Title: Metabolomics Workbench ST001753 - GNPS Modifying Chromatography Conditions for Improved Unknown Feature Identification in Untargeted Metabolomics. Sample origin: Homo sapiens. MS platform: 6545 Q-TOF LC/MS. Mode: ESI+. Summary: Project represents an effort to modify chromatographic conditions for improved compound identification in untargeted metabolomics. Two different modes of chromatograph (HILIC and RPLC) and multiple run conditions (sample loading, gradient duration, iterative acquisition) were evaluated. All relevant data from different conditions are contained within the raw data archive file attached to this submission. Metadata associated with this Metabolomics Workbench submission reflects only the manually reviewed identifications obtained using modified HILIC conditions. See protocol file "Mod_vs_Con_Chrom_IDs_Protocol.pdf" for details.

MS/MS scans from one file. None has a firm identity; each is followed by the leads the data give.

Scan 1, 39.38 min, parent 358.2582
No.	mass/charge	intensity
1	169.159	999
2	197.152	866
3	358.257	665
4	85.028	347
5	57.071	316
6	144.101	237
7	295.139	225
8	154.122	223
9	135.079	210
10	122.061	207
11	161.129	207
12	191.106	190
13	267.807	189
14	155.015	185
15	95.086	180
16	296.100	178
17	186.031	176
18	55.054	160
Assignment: By mass alone: 55.054 C4H7+. No confident formula. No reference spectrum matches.

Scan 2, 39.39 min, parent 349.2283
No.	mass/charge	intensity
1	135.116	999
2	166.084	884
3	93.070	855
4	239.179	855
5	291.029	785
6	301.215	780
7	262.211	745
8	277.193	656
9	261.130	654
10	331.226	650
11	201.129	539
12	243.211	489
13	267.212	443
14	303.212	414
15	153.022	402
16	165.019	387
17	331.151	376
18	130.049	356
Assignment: By mass alone: 93.070 C7H9+. No confident formula. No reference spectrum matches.

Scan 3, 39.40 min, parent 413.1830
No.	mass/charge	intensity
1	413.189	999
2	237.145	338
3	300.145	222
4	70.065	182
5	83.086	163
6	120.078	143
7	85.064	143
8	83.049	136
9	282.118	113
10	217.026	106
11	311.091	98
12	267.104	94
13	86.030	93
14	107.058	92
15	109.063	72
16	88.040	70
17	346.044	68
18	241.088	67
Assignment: By mass alone: 83.086 C6H11+, 83.049 C5H7O+, 70.065 C4H8N+. Often a marker: 70.065 (proline immonium); isomers are possible. No confident formula. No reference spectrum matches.

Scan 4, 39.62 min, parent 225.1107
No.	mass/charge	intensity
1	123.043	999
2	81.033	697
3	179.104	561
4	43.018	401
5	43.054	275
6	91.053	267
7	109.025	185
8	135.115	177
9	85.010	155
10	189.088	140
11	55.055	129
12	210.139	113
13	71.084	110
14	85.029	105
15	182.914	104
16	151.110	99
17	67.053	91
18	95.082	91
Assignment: Losses from the precursor: CH2O2 to 179.104. By mass alone: 43.054 C3H7+, 43.018 C2H3O+. No confident formula. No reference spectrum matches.

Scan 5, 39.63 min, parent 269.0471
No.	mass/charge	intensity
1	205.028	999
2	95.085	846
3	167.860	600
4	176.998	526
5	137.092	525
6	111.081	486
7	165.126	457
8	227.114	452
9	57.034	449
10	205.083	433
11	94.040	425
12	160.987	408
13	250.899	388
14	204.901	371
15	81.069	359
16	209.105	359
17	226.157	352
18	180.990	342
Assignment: By mass alone: 95.085 C7H11+. No confident formula. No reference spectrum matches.

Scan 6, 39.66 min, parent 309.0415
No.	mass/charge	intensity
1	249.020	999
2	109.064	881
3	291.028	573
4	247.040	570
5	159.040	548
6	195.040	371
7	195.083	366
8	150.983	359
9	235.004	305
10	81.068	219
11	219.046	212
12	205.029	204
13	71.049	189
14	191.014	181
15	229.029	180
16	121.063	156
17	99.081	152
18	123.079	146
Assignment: Best ion formula, uncertain: C14H16Cl2NaO2+. This scan alone may not settle the call.

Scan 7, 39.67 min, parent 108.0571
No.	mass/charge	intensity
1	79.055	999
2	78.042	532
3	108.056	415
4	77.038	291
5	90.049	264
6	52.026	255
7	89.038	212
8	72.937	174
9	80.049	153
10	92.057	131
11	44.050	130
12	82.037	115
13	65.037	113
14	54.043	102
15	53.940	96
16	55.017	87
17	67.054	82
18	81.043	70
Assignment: By mass alone: 77.038 C6H5+, 67.054 C5H7+, 44.050 C2H6N+. No confident formula. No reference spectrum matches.

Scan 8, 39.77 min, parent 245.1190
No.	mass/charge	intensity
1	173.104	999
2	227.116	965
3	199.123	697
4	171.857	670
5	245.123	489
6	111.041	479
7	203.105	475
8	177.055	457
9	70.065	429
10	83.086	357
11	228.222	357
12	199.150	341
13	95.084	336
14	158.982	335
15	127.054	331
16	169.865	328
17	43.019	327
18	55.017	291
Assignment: Losses from the precursor: C5H8 to 177.055. By mass alone: 83.086 C6H11+. No confident formula. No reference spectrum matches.

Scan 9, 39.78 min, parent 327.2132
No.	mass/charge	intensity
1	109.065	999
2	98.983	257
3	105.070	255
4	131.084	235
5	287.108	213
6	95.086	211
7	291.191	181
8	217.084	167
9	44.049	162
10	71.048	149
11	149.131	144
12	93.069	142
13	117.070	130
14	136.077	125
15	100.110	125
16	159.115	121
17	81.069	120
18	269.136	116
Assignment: Losses from the precursor: 2 H2O to 291.191. By mass alone: 109.065 C7H9O+, 105.070 C8H9+, 95.086 C7H11+, 81.069 C6H9+. No confident formula. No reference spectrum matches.

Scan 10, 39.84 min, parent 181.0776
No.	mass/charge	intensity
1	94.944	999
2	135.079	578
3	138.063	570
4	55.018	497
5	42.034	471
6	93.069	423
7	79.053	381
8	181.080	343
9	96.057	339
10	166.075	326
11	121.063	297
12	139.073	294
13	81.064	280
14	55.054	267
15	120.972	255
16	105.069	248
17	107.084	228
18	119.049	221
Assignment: By mass alone: 105.069 C8H9+, 93.069 C7H9+, 55.054 C4H7+, 42.034 C2H4N+. No confident formula. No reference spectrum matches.

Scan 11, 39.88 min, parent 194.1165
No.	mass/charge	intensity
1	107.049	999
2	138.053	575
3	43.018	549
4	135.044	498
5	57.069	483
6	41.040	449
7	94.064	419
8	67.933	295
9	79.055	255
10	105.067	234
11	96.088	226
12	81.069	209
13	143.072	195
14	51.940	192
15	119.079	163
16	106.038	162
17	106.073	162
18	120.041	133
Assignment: Losses from the precursor: C4H8 to 138.053. By mass alone: 107.049 C7H7O+, 43.018 C2H3O+. No confident formula. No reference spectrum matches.

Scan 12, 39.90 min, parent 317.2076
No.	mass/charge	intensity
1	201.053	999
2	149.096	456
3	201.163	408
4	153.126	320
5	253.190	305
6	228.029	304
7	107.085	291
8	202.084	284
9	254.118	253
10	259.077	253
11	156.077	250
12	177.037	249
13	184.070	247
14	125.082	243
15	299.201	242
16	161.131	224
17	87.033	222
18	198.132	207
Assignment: By mass alone: 149.096 C10H13O+, 125.082 C5H9N4+. No confident formula. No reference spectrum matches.

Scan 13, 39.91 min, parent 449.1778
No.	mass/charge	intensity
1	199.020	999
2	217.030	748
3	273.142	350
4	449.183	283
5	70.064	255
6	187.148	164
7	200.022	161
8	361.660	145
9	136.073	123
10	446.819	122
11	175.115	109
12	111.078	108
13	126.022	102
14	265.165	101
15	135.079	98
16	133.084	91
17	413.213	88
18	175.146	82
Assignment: No confident formula. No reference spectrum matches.

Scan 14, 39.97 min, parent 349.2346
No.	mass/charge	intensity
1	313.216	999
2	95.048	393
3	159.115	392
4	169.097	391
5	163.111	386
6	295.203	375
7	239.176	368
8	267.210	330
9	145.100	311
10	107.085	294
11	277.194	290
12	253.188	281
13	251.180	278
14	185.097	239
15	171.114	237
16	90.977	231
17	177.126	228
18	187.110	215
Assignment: Losses from the precursor: 3 H2O to 295.203. By mass alone: 107.085 C8H11+. No confident formula. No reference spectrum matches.

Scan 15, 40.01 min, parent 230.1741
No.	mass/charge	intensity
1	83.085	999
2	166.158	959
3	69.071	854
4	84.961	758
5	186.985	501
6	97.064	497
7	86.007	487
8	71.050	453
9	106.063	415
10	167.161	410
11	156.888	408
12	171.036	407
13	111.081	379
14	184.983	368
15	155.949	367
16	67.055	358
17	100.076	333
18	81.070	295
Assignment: Losses from the precursor: CH2O2 + H2O to 166.158. By mass alone: 100.076 C5H10NO+, 83.085 C6H11+, 81.070 C6H9+, 71.050 C4H7O+. No confident formula. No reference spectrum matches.
